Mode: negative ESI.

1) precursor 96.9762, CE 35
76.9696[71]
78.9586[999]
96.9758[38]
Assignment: Likely inorganic or metal-containing ion. (p = 0.80) The spectrum may be mixed. RT = 9.1 min

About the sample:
Organism or sample type: Homo sapiens
MS platform: Thermo Orbitrap Fusion Lumos Tribrid
Material: bone marrow serum
Time: day 28 after CAR T infusion
Method: HILIC negative
Clinical group: leukemia, long-term responder to CD19 CAR T therapy
Treatment: CD19 CAR T cell therapy
Sample: sample source: Bone marrow serum
Data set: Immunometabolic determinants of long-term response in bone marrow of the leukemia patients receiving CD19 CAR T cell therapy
